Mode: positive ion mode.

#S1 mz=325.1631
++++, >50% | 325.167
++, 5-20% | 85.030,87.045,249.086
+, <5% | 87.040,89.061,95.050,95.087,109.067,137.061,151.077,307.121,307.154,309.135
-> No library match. Formula: undetermined. Losses from the precursor: H2O to 307.154. Eluted at 1.2 min.

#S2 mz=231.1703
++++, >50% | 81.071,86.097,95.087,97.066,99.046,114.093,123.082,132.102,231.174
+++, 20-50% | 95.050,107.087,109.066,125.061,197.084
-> Ion C11H23N2O3+, likely [M+H]+ of C11H22N2O3; structure open. Eluted at 1.2 min.

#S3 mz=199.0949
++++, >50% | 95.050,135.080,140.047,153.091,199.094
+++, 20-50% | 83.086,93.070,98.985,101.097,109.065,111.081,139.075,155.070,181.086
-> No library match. Formula: undetermined. Fragments with one fitting formula: 155.070 C8H11O3+, 111.081 C7H11O+, 109.065 C7H9O+, 101.097 C6H13O+, 83.086 C6H11+. Eluted at 1.1 min.

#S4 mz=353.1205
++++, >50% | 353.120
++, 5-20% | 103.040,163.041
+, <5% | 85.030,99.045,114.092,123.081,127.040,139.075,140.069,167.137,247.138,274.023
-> Best ion formula, uncertain: C15H22NaO8+. This scan alone may not settle the call. Eluted at 1.1 min.

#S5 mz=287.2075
++++, >50% | 287.208 [C13H27N4O3+ precursor]
+++, 20-50% | 182.154 [C11H20NO+],230.081,245.044
++, 5-20% | 114.104,127.039 [C6H7O3+],130.098 [C5H12N3O+],135.046,158.092 [C6H12N3O2+],184.170 [C11H22NO+],212.070,228.159 [C12H22NO3+ loss of CH5N3],270.181 [C13H24N3O3+ loss of NH3],271.119
-> Best ion formula, uncertain: C13H27N4O3+. Eluted at 1.2 min.

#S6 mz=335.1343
++++, >50% | 103.039 [C4H7O3+],127.039 [C6H7O3+]
+++, 20-50% | 85.029 [C4H5O2+],99.044 [C5H7O2+],109.029 [C6H5O2+]
++, 5-20% | 81.034 [C5H5O+],128.044,145.051,228.983,273.011,317.127
+, <5% | 181.085 [C10H13O3+],335.133 [C14H23O9+ precursor]
-> Ion C14H23O9+, likely [M+H]+ of C14H22O9; structure open. Eluted at 1.2 min.

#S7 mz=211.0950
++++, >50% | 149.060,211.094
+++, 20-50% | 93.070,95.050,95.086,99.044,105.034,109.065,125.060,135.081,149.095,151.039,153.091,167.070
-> Best ion formula, uncertain: C9H16NaO4+. The call may need more than this one scan. Eluted at 1.2 min.

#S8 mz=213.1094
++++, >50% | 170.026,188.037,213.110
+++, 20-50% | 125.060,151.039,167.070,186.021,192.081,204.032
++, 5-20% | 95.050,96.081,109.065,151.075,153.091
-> Best ion formula, uncertain: C9H18NaO4+. Much of the strong signal is not assigned to this ion. Eluted at 1.1 min.

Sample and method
Listed for the study as a whole: Homo sapiens, environmental samples
Instrument: Orbitrap (Q-Exactive)
Study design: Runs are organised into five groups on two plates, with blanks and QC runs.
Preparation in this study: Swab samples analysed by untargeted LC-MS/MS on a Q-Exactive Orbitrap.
Material: swab
Accession: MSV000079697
